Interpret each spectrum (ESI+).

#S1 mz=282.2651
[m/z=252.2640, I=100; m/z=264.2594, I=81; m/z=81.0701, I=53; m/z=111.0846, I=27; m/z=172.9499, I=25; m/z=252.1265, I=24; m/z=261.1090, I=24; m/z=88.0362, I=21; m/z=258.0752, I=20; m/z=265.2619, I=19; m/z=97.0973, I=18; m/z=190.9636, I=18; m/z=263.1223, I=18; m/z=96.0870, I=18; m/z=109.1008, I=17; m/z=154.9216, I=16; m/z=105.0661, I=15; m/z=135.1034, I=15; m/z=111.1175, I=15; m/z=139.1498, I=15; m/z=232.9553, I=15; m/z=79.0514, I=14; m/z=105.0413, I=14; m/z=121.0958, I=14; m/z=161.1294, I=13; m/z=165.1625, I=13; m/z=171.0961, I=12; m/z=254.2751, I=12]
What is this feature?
Low-mass fragments fit 81.0701 C6H9+. tR 5.6 min.

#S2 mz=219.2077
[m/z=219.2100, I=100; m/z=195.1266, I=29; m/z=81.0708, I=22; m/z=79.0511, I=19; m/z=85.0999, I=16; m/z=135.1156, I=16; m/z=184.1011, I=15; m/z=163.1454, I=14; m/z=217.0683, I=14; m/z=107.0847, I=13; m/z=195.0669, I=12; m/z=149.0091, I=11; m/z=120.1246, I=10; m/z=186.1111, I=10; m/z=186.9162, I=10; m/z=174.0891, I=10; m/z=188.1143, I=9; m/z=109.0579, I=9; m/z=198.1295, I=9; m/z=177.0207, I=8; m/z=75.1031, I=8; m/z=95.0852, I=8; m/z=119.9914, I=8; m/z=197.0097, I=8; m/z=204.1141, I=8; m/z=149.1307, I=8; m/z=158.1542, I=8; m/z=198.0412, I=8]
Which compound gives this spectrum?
Losses from the precursor: C4H8 to 163.1454. Low-mass fragments fit 85.0999 C6H13+. tR 5.6 min.

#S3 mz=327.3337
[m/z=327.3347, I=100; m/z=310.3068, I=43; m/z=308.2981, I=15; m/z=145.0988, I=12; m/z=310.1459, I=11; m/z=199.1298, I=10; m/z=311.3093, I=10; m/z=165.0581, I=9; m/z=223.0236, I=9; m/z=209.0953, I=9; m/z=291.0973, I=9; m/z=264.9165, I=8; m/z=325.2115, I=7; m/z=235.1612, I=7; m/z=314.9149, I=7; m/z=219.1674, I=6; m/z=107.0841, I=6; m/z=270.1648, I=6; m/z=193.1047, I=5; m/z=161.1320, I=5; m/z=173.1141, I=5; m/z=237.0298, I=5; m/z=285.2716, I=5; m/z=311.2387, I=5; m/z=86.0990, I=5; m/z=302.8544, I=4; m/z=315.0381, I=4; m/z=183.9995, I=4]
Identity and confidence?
The ion is C20H43N2O+. This scan alone may not settle the call. tR 5.7 min.

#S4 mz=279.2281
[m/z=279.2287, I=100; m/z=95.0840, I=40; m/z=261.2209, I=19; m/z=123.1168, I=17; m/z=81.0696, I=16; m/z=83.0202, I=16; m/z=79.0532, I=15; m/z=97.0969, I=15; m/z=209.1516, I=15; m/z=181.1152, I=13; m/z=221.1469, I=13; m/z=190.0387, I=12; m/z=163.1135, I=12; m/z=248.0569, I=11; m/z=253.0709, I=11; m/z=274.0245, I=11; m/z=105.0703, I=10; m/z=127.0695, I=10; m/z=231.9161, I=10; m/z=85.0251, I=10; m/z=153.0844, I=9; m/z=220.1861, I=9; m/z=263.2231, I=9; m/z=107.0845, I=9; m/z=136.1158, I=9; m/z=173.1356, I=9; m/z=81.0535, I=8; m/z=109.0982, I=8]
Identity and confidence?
Tentative composition C16H32NaO2+. This scan alone may not settle the call. tR 5.8 min.

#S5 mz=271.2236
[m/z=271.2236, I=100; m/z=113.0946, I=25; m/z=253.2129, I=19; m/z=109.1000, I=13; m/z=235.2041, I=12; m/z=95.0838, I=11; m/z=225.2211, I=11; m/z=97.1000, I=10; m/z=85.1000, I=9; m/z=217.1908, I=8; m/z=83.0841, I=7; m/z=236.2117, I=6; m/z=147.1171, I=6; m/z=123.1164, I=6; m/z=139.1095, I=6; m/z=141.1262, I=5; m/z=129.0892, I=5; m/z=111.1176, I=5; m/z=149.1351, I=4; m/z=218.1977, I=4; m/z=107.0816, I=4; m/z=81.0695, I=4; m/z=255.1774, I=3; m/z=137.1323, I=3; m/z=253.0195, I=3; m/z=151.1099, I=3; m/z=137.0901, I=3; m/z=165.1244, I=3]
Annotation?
Losses from the precursor: H2O to 253.2129, 2 H2O to 235.2041, 3 H2O to 217.1908. Low-mass fragments fit 111.1176 C8H15+, 97.1000 C7H13+, 85.1000 C6H13+, 83.0841 C6H11+. tR 5.8 min.

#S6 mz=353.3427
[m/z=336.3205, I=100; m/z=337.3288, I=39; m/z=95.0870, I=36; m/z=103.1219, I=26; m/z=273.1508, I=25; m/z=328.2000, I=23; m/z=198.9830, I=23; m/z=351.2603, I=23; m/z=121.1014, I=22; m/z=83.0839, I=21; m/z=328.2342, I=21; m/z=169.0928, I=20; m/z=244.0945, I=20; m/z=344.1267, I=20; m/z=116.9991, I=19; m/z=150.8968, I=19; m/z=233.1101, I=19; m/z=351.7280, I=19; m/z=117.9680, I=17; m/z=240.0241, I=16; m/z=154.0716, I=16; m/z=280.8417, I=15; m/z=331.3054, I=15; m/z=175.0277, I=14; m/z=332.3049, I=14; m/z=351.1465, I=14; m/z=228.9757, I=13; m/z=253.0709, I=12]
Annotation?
Low-mass fragments fit 121.1014 C9H13+, 103.1219 C5H15N2+, 95.0870 C7H11+. tR 5.9 min.

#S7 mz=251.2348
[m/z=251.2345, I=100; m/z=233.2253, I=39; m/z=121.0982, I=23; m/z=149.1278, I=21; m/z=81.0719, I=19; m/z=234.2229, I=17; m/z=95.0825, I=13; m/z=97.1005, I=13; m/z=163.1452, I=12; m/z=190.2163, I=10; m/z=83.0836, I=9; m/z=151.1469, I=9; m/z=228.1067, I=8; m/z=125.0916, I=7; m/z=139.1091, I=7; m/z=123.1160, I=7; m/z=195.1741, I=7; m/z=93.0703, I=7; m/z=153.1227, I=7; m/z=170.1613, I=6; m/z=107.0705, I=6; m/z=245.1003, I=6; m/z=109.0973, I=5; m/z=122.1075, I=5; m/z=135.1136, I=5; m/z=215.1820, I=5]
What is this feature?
Tentative composition C17H31O+. This scan alone may not settle the call. tR 6.0 min.

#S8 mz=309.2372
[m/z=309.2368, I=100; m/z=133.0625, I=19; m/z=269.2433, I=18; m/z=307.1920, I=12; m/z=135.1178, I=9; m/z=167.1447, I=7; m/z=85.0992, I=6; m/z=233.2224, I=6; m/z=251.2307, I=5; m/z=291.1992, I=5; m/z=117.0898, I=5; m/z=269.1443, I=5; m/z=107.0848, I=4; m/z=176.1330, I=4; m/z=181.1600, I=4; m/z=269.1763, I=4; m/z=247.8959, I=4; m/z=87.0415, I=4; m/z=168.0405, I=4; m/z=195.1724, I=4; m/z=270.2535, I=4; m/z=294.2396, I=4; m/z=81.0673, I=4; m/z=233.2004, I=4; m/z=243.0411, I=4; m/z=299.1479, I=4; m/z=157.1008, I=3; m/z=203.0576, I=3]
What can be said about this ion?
Low-mass fragments fit 135.1178 C10H15+. tR 6.0 min.

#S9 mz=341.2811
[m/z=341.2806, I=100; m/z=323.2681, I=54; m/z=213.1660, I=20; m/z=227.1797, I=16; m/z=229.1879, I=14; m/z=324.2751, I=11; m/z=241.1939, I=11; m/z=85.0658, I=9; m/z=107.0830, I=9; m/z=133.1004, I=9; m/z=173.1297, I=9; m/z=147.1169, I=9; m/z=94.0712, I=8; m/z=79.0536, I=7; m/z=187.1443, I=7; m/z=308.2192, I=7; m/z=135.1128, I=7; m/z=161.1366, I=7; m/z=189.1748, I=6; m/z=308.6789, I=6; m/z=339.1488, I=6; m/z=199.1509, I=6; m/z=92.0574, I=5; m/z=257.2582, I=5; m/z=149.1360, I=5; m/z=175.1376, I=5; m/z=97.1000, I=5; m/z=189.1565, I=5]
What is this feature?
The ion is C24H37O+. This scan alone may not settle the call. tR 6.1 min.

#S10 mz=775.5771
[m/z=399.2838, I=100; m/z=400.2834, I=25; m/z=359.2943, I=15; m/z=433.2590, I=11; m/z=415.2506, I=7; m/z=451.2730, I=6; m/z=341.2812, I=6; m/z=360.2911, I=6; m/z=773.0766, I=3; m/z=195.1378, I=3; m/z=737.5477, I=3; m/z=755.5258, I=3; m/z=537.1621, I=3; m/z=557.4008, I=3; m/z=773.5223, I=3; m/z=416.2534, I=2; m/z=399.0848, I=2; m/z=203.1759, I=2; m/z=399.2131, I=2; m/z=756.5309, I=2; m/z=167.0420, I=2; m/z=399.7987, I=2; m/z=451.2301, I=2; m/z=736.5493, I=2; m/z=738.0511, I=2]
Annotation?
Tentative composition C48H80NaO6+. Another ion of the same compound would help confirm this. tR 6.2 min.
Annotated peaks: 415.2506: C25H35O5+ | 399.2838: C24H40NaO3+

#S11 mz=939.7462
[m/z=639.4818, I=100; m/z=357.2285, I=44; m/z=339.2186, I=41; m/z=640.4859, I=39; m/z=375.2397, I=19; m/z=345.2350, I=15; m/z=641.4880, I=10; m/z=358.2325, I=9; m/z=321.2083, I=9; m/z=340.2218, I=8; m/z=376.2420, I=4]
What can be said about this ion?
Tentative composition C60H100NaO6+. Another ion of the same compound would help confirm this. Much of the strong signal is not assigned to this ion. tR 6.3 min.

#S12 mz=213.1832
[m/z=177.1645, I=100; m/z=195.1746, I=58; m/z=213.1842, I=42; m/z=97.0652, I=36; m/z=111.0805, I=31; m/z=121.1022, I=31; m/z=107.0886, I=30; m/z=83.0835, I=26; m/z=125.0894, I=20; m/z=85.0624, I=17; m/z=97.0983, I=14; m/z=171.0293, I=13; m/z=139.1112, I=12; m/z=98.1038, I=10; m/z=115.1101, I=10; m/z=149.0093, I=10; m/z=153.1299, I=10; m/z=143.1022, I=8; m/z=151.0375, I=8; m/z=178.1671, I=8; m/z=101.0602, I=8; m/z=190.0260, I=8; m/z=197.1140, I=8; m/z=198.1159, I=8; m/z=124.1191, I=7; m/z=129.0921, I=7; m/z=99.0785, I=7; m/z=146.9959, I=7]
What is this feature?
Ion C13H25O2+, likely [M+H]+ of C13H24O2; structure open. Likely class: Lactones. tR 6.3 min.
Annotated peaks: 213.1842: C13H25O2+ precursor | 195.1746: C13H23O+ | 177.1645: C13H21+ | 139.1112: C9H15O+ | 129.0921: C7H13O2+ | 111.0805: C7H11O+ | 101.0602: C5H9O2+ | 97.0652: C6H9O+

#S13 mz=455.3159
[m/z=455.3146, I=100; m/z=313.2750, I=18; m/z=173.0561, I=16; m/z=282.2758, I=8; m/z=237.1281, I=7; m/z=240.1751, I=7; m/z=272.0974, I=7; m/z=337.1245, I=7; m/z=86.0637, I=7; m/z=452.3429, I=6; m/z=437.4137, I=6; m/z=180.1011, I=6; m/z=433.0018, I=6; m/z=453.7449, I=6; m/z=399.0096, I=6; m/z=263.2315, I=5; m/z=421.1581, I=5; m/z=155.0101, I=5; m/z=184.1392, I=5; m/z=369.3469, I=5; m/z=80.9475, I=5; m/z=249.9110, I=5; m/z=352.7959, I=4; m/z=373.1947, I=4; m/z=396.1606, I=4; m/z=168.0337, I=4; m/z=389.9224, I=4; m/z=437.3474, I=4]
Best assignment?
Tentative composition C27H44NaO4+. Another ion of the same compound would help confirm this. tR 7.8 min.

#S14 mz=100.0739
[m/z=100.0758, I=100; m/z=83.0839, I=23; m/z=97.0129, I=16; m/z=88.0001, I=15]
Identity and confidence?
Tentative composition C5H10NO+. tR 8.4 min.

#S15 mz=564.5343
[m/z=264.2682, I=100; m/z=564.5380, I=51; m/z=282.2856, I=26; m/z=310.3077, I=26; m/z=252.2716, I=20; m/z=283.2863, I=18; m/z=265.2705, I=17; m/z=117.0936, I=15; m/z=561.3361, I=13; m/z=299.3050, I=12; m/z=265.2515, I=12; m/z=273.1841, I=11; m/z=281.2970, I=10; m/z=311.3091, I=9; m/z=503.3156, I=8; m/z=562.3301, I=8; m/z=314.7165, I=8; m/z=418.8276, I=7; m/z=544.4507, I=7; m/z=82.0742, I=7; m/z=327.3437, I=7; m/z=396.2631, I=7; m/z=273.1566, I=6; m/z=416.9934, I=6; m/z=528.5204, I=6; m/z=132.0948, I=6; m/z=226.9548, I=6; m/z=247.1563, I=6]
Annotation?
Ion C36H70NO3+, likely [M+H]+ of C36H69NO3; structure open. tR 8.7 min.
Annotated peaks: 564.5380: C36H70NO3+ precursor | 310.3077: C20H40NO+ | 265.2515: C18H33O+ | 264.2682: C18H34N+

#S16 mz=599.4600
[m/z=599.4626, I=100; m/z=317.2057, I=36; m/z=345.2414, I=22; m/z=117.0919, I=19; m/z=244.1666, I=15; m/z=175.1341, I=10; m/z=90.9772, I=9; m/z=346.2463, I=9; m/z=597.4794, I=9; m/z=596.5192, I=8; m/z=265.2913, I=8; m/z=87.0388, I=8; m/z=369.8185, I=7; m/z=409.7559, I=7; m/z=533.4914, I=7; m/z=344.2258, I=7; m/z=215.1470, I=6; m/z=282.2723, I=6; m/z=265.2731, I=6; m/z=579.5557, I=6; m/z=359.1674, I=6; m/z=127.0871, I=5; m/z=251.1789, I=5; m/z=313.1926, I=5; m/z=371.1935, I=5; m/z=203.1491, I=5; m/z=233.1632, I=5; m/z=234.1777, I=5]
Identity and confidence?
Tentative composition C36H64NaO5+. This scan alone may not settle the call. tR 8.9 min.

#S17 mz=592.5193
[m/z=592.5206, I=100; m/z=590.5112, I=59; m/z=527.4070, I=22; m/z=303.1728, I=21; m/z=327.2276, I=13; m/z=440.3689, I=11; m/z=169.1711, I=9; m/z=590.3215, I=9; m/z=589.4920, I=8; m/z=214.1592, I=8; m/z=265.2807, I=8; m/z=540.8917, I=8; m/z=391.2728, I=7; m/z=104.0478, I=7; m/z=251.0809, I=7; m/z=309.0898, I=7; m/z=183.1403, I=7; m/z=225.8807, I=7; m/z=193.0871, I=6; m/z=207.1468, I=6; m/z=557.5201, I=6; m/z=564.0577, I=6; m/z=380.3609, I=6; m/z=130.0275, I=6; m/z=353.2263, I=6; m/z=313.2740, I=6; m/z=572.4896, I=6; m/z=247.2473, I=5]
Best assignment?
Low-mass fragments fit 169.1711 C10H21N2+. tR 9.5 min.

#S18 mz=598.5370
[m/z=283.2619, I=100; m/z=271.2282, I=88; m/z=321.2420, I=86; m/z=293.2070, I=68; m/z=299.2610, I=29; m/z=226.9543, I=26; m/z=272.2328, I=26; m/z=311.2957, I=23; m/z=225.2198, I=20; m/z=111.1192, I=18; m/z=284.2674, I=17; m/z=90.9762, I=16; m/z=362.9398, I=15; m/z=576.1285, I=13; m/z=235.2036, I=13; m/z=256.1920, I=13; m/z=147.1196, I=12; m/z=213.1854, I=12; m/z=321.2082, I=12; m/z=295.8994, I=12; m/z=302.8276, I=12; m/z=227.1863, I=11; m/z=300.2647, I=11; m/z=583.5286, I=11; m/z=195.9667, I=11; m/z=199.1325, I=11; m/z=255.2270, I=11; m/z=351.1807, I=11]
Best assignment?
Tentative composition C36H72NO5+. This scan alone may not settle the call. tR 9.8 min.
Annotated peaks: 321.2420: C20H33O3+ | 311.2957: C20H39O2+ | 283.2619: C18H35O2+ | 271.2282: C16H31O3+ | 256.1920: C14H26NO3+ | 235.2036: C16H27O+ | 225.2198: C15H29O+ | 213.1854: C13H25O2+ | 199.1325: C11H19O3+

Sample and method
Organism: Homo sapiens
MS platform: impact
Study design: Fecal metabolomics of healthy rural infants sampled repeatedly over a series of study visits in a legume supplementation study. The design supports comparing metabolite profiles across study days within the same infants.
Extract: ethanol-water (9:1)
Method: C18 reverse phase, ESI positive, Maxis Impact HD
Clinical group: healthy
Material: feces
Time: day 18
Study: Malawi Legume Study
Accession: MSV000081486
